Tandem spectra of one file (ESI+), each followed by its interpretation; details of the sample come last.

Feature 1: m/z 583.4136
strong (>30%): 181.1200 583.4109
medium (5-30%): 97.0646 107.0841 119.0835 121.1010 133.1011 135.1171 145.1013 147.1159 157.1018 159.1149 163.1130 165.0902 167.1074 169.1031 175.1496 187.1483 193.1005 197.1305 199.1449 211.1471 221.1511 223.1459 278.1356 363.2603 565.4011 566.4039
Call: Composition C40H55O3+; not identified further. Elutes at 11.5 min.

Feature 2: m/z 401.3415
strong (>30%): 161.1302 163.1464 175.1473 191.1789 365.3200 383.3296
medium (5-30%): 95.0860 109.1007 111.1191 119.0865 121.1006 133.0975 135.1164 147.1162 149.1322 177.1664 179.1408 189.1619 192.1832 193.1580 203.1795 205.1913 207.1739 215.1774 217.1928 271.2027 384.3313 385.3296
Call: Likely formula C27H44O2 ([M+H]+, ion C27H45O2+). Elutes at 11.5 min.
Peak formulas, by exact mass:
  95.0860: C7H11+
  109.1007: C8H13+
  147.1162: C11H15+
  175.1473: C13H19+
  191.1789: C14H23+
  193.1580: C13H21O+
  203.1795: C15H23+
  207.1739: C14H23O+
  365.3200: C27H41+ (loss of 2 H2O)
  383.3296: C27H43O+ (loss of H2O)
Possible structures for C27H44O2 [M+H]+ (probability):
  CC1(C)C(O)CCC2(C)C1CCC1(C)C2CCC2C1(C)CCC1(C)CCC3OC321, p=10%
  CC12CCC(=O)C1C1CCC3C4(C)CCC(O)C(C)(C)C4CCC3(C)C1(C)CC2, p=9%
  none of these, p=81%

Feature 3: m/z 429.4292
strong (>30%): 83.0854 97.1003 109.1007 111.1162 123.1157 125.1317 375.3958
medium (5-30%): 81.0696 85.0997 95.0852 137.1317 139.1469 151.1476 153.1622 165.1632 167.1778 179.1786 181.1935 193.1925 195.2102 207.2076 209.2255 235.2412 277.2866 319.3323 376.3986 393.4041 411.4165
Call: Likely formula C27H56O3 ([M+H]+, ion C27H57O3+). Class: Fatty Acyls. Elutes at 11.6 min.
Peak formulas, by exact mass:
  81.0696: C6H9+
  83.0854: C6H11+
  95.0852: C7H11+
  97.1003: C7H13+
  109.1007: C8H13+
  111.1162: C8H15+
  125.1317: C9H17+
  137.1317: C10H17+
  139.1469: C10H19+
  151.1476: C11H19+
  165.1632: C12H21+
  179.1786: C13H23+
  195.2102: C14H27+
  209.2255: C15H29+
  235.2412: C17H31+

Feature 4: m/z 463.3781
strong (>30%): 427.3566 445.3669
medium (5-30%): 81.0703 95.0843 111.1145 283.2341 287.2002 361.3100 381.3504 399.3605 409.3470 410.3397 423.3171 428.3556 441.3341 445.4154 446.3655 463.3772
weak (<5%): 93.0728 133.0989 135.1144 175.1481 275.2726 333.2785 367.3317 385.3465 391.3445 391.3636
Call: Likely formula C29H50O4 ([M+H]+, ion C29H51O4+). Elutes at 11.6 min.
Peak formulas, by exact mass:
  81.0703: C6H9+
  175.1481: C13H19+
  275.2726: C20H35+
  333.2785: C22H37O2+
  361.3100: C24H41O2+
  381.3504: C28H45+ (loss of CH6O4)
  385.3465: C27H45O+ (loss of C2H6O3)
  399.3605: C28H47O+ (loss of CH2O2 + H2O)
  409.3470: C29H45O+ (loss of 3 H2O)
  427.3566: C29H47O2+ (loss of 2 H2O)
  445.3669: C29H49O3+ (loss of H2O)
  463.3772: C29H51O4+ precursor

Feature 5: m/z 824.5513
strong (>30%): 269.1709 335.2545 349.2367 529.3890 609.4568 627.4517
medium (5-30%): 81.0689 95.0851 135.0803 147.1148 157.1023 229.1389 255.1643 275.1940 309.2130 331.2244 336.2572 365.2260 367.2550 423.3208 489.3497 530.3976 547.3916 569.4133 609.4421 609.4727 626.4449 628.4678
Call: Low-mass fragments fit 135.0803 C9H11O+, 95.0851 C7H11+. Elutes at 11.6 min.

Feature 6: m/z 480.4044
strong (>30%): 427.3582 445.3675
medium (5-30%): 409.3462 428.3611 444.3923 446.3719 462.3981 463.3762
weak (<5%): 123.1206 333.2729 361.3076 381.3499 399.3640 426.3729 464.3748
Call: Tentative composition C29H54NO4+. This ion alone may not settle the call. Elutes at 11.6 min.
Peak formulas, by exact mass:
  381.3499: C28H45+ (loss of CH9NO4)
  409.3462: C29H45O+ (loss of H9NO3)
  445.3675: C29H49O3+ (loss of H2O + NH3)
  463.3762: C29H51O4+ (loss of NH3)

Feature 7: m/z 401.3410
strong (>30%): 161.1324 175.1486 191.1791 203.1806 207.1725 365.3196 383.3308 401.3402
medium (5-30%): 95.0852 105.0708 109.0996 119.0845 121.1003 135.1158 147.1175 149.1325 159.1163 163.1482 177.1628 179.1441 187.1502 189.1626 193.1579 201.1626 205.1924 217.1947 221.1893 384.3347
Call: Likely formula C27H44O2 ([M+H]+, ion C27H45O2+). Elutes at 11.6 min.
Peak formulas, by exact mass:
  95.0852: C7H11+
  119.0845: C9H11+
  147.1175: C11H15+
  159.1163: C12H15+
  163.1482: C12H19+
  175.1486: C13H19+
  177.1628: C13H21+
  189.1626: C14H21+
  191.1791: C14H23+
  193.1579: C13H21O+
  201.1626: C15H21+
  217.1947: C16H25+
  221.1893: C15H25O+
  365.3196: C27H41+ (loss of 2 H2O)
  383.3308: C27H43O+ (loss of H2O)
  401.3402: C27H45O2+ precursor
Possible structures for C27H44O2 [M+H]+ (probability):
  CC1(C)C(O)CCC2(C)C1CCC1(C)C2CCC2C1(C)CCC1(C)CCC3OC321, p=10%
  CC12CCC(=O)C1C1CCC3C4(C)CCC(O)C(C)(C)C4CCC3(C)C1(C)CC2, p=9%
  none of these, p=81%

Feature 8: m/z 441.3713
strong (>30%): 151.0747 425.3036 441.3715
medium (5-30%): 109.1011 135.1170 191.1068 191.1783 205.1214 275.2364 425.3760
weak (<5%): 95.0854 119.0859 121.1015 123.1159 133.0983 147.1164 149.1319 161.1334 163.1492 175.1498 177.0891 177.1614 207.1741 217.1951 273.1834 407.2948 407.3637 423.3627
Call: Composition C30H49O2+; not identified further. Class: Prenol lipids. This scan alone may not settle the call. Elutes at 11.7 min.
Peak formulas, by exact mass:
  95.0854: C7H11+
  109.1011: C8H13+
  119.0859: C9H11+
  147.1164: C11H15+
  151.0747: C9H11O2+
  191.1068: C12H15O2+
  191.1783: C14H23+
  205.1214: C13H17O2+
  207.1741: C14H23O+
  217.1951: C16H25+
  273.1834: C18H25O2+
  275.2364: C19H31O+
  423.3627: C30H47O+ (loss of H2O)
  441.3715: C30H49O2+ precursor

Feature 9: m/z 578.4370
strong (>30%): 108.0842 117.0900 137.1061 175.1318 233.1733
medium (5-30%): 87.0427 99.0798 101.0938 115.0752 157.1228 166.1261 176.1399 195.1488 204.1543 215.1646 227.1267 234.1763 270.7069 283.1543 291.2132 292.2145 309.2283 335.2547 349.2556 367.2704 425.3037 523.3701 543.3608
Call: Low-mass fragments fit 115.0752 C6H11O2+. Elutes at 11.7 min.

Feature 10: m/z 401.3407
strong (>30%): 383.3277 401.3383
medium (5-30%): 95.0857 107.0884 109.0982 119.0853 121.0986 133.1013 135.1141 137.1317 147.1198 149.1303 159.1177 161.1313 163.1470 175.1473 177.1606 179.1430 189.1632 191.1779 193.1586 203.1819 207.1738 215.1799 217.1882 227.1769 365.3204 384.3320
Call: Composition C27H45O2+; not identified further. This scan alone may not settle the call. Elutes at 11.8 min.

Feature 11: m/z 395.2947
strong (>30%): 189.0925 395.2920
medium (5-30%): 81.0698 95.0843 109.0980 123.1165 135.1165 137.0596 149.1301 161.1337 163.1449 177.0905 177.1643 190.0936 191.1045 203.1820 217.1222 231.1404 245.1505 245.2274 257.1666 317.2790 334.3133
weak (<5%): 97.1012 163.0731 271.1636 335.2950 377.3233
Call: Tentative composition C27H39O2+. This ion alone may not settle the call. Elutes at 11.9 min.

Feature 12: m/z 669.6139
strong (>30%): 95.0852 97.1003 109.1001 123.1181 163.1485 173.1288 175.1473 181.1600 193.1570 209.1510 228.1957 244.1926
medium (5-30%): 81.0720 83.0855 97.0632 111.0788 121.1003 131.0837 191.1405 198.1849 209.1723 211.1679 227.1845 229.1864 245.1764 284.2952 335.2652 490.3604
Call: Low-mass fragments fit 97.1003 C7H13+, 95.0852 C7H11+, 83.0855 C6H11+. Elutes at 12.0 min.

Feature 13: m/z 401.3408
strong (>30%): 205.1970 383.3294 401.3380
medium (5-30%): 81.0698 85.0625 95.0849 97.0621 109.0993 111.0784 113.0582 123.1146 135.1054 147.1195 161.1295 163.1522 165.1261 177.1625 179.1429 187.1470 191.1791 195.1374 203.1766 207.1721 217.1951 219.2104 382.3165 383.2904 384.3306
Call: Neutral losses: H2O to 383.3294. Low-mass fragments fit 95.0849 C7H11+, 81.0698 C6H9+. Elutes at 12.1 min.

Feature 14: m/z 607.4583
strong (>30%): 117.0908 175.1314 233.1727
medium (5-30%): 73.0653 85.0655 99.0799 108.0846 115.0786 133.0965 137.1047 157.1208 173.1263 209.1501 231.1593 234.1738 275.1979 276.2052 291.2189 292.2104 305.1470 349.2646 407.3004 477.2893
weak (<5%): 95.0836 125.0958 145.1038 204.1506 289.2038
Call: Low-mass fragments fit 117.0908 C6H13O2+, 99.0799 C6H11O+, 73.0653 C4H9O+. Elutes at 12.1 min.

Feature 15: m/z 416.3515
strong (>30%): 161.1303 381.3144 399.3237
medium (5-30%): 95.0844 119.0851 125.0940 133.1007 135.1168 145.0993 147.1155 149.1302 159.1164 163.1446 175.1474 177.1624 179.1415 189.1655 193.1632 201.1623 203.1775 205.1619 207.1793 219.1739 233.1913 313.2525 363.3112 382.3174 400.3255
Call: Tentative composition C27H46NO2+. This ion alone may not settle the call. Elutes at 12.1 min.
Peak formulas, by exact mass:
  95.0844: C7H11+
  119.0851: C9H11+
  147.1155: C11H15+
  159.1164: C12H15+
  175.1474: C13H19+
  201.1623: C15H21+
  219.1739: C15H23O+
  313.2525: C22H33O+
  381.3144: C27H41O+ (loss of H2O + NH3)
  399.3237: C27H43O2+ (loss of NH3)

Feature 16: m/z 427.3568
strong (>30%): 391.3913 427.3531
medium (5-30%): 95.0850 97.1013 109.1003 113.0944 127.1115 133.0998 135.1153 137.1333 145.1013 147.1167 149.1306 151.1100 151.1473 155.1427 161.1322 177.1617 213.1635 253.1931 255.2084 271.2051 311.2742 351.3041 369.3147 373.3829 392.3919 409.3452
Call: Composition C29H47O2+; not identified further. Elutes at 12.1 min.

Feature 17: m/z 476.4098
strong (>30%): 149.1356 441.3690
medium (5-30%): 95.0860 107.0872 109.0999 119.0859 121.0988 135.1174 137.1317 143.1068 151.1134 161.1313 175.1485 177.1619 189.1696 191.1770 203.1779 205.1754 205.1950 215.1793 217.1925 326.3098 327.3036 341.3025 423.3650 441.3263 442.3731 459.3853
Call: Tentative composition C30H54NO3+. Elutes at 12.2 min.

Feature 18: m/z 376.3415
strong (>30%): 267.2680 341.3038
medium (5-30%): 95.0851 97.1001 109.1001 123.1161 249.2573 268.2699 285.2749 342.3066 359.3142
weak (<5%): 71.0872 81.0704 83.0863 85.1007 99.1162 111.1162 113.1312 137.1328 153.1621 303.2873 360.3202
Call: Likely the lipid MG 18:0 (C21H42O4, [M+NH4]+). Elutes at 12.2 min.
Peak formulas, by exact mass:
  81.0704: C6H9+
  85.1007: C6H13+
  95.0851: C7H11+
  97.1001: C7H13+
  109.1001: C8H13+
  111.1162: C8H15+
  249.2573: C18H33+
  267.2680: C18H35O+
  341.3038: C21H41O3+ (loss of H2O + NH3)
  359.3142: C21H43O4+ (loss of NH3)

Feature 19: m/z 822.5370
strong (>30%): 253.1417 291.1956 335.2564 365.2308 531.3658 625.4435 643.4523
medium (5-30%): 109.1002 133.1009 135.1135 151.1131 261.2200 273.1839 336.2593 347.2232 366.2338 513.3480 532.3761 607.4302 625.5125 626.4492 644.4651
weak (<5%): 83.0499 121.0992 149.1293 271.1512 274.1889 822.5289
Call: Low-mass fragments fit 109.1002 C8H13+. Elutes at 12.2 min.

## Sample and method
Species: Euphorbia hirta
Mass spectrometer: Maxis II q-TOF
Preparation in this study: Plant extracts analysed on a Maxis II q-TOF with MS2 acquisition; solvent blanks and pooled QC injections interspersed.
Data set: Various plant parts
Accession: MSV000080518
